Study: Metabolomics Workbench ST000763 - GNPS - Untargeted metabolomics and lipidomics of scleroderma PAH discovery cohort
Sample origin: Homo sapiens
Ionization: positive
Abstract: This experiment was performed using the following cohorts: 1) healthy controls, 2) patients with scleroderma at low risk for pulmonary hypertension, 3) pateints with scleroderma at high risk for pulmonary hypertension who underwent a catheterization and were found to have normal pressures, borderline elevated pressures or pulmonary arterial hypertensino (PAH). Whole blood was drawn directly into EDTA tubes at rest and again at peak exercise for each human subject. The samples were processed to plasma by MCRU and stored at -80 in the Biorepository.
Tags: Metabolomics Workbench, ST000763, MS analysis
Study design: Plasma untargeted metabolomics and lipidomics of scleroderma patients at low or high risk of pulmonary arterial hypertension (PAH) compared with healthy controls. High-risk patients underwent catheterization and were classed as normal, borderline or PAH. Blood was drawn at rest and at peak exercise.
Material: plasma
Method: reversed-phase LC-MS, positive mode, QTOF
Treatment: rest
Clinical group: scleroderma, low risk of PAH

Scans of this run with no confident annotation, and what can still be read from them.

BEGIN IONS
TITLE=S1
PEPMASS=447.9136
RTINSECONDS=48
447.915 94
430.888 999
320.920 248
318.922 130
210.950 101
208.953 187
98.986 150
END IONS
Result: Reads as inorganic or metal-containing ion. (p = 0.80)

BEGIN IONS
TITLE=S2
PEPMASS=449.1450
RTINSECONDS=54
449.150 999 C19H31O8P2+ precursor
431.895 392
393.086 975 C15H23O8P2+ (C4H8 lost)
337.024 394 C11H15O8P2+
321.923 54
260.994 109 C5H11O8P2+
208.952 91
163.013 45
98.984 50 H4O4P+
END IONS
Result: Ion formula probably C19H31O8P2+. A better scan would help confirm this. (p = 0.61).
Chance of each structure for C19H30O8P2 [M+H]+: CC(C)(C)c1ccc(OP2(=O)OCC3(COP(=O)(O)OC3)CO2)c(C(C)(C)C)c1: 0.28; not listed: 0.72

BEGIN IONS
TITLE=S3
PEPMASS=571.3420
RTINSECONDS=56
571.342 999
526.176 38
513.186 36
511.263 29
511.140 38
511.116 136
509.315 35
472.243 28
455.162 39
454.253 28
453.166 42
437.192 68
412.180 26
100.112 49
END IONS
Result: Fragments with one fitting formula: 100.112 C6H14N+.
